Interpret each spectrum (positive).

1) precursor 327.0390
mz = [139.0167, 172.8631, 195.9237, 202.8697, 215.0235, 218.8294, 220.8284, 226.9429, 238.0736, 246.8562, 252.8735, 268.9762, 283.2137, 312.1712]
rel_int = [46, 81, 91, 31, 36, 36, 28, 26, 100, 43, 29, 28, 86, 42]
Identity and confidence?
Likely inorganic or metal-containing ion. tR 1.2 min.

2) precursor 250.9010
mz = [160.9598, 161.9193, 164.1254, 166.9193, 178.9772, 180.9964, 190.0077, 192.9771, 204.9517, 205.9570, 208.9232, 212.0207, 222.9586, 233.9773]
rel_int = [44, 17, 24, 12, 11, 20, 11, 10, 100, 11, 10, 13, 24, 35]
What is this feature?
Likely inorganic or metal-containing ion. tR 1.1 min.

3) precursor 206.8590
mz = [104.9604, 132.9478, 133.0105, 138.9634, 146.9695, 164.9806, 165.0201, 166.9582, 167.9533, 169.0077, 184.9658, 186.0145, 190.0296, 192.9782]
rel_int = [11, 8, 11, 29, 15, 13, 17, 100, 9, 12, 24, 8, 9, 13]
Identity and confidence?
Likely inorganic or metal-containing ion. tR 1.2 min.

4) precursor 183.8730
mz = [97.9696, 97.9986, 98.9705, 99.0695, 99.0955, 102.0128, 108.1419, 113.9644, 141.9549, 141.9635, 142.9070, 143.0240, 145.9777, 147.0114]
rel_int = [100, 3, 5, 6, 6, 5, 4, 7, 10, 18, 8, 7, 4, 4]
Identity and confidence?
Likely inorganic or metal-containing ion. tR 1.4 min.

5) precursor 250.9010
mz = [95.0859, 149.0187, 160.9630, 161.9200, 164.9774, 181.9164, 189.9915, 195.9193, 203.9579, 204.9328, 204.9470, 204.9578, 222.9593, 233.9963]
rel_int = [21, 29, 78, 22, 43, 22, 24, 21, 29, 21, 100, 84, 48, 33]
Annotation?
Likely inorganic or metal-containing ion. tR 1.6 min.

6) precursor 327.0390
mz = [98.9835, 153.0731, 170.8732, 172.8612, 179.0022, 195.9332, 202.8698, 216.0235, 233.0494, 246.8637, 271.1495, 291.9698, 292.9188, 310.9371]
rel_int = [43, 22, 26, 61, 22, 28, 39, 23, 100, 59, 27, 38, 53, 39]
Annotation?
Formula: undetermined. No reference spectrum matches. tR 1.2 min.

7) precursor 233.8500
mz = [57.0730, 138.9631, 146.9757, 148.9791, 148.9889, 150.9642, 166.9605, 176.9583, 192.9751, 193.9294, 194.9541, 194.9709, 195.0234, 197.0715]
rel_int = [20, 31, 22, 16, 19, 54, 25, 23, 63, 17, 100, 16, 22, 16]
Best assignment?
Best ion formula, uncertain: C4BrCl2NNa+. A better scan would help confirm this. Much of the strong signal is not assigned to this ion. tR 1.2 min.

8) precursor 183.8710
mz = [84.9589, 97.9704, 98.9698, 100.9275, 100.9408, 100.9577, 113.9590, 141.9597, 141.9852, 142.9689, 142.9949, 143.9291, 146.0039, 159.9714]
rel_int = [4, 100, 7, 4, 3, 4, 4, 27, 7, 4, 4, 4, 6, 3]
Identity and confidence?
Likely inorganic or metal-containing ion. tR 0.9 min.

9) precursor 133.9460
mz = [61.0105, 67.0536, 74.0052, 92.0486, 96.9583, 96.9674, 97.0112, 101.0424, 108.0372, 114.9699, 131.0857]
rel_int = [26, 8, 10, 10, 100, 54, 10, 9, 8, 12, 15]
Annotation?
Formula: undetermined. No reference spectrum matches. tR 1.2 min.

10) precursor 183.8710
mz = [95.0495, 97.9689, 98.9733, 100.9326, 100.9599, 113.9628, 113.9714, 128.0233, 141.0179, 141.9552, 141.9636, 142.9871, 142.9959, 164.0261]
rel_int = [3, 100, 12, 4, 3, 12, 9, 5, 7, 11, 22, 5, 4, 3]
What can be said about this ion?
Likely inorganic or metal-containing ion. tR 0.9 min.

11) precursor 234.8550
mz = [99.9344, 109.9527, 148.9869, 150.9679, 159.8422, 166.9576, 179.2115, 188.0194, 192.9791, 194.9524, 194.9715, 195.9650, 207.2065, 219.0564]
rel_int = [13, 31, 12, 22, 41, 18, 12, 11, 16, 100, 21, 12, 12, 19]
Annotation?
Likely inorganic or metal-containing ion. tR 1.4 min.

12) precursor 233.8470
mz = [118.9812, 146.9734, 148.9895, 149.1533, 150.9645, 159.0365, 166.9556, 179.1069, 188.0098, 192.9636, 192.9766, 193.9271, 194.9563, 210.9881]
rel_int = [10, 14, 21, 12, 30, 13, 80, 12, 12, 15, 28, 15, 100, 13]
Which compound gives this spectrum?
Likely inorganic or metal-containing ion. tR 1.7 min.

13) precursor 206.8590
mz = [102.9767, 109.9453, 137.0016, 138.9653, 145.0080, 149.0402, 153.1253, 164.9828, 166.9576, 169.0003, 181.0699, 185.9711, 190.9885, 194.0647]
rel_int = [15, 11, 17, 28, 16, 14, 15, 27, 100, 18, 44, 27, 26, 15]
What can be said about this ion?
Likely inorganic or metal-containing ion. A better scan would help confirm this. tR 1.2 min.

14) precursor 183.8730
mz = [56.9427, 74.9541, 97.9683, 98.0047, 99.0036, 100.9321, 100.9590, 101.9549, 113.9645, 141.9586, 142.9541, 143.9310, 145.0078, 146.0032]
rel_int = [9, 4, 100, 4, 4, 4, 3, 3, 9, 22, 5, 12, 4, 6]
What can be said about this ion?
Likely inorganic or metal-containing ion. tR 1.4 min.

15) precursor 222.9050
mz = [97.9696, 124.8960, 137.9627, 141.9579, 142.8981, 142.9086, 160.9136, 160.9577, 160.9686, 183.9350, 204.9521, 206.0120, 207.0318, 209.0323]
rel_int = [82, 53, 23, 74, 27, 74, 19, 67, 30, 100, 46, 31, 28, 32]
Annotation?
Likely inorganic or metal-containing ion. tR 1.6 min.

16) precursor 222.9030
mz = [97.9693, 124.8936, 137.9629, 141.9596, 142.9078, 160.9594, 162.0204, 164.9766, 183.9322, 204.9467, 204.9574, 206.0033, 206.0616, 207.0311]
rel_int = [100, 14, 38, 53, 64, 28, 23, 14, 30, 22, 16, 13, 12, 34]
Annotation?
Likely inorganic or metal-containing ion. tR 1.1 min.

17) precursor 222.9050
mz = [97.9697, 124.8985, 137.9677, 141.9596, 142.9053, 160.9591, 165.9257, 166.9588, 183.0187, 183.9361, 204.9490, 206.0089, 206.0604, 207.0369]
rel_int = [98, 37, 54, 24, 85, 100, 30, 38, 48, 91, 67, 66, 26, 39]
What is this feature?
Likely inorganic or metal-containing ion. A better scan would help confirm this. tR 1.6 min.

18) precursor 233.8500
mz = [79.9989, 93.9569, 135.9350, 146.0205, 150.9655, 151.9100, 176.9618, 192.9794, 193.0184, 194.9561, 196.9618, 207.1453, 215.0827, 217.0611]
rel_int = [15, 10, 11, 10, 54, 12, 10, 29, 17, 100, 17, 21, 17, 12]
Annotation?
Best ion formula, uncertain: C4BrCl2NNa+. A better scan would help confirm this. Much of the strong signal is not assigned to this ion. tR 1.2 min.

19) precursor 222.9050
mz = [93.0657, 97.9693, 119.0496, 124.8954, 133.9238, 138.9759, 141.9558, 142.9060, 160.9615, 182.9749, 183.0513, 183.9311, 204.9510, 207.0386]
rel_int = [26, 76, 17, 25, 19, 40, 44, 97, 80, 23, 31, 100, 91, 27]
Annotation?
Likely inorganic or metal-containing ion. tR 1.6 min.

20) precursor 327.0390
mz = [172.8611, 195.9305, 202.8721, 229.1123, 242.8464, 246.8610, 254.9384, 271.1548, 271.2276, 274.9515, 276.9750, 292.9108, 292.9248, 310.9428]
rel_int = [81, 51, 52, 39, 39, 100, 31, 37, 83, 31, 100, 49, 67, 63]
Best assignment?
Likely inorganic or metal-containing ion. tR 1.2 min.

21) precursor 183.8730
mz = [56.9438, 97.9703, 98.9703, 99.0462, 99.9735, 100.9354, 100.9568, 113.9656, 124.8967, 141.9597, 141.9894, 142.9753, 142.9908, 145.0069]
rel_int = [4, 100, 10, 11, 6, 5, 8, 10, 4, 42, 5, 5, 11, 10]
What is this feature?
Likely inorganic or metal-containing ion. tR 1.4 min.

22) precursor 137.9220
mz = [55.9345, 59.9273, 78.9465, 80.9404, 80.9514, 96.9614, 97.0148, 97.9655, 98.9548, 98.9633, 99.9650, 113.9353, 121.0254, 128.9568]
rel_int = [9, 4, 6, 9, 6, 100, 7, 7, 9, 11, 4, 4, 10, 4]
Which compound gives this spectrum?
Likely inorganic or metal-containing ion. tR 1.2 min.

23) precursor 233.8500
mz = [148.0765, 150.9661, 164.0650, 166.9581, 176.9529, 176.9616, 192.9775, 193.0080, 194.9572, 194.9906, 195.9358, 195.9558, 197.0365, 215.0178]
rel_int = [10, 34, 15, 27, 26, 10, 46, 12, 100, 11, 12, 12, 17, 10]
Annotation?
Best ion formula, uncertain: C4BrCl2NNa+. A better scan would help confirm this. Much of the strong signal is not assigned to this ion. tR 1.2 min.

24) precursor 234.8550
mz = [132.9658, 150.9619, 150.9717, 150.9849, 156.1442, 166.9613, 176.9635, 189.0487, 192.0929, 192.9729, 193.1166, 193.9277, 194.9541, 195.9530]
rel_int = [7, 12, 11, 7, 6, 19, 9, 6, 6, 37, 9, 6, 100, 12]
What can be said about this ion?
Likely inorganic or metal-containing ion. tR 1.4 min.

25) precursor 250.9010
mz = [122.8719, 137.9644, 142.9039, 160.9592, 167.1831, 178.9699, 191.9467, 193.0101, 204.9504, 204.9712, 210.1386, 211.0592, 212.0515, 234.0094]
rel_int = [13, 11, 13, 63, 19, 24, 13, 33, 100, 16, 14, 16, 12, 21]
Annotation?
Likely inorganic or metal-containing ion. tR 1.6 min.

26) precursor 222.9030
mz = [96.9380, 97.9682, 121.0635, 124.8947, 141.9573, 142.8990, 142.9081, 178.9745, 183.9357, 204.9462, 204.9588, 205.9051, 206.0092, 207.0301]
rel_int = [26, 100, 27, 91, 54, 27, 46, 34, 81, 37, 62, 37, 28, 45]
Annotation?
Likely inorganic or metal-containing ion. tR 1.1 min.

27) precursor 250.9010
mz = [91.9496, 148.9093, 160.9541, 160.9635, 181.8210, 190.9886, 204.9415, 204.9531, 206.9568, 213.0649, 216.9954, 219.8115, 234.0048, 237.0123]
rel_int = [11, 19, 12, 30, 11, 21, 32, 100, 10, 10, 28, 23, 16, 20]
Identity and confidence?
Likely inorganic or metal-containing ion. tR 1.1 min.

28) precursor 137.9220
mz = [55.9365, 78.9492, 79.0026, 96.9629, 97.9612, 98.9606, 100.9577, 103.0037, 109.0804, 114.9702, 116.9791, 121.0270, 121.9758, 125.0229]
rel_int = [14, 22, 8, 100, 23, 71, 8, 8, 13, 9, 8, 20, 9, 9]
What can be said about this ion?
Likely inorganic or metal-containing ion. tR 1.2 min.

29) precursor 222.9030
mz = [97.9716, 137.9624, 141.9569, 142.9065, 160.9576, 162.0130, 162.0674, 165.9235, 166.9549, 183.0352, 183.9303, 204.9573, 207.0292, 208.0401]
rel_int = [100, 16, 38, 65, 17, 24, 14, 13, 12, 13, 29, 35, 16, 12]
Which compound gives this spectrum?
Formula: undetermined. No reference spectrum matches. tR 1.1 min.

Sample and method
Instrument: Xevo TQ MS
Run type: blank
Project: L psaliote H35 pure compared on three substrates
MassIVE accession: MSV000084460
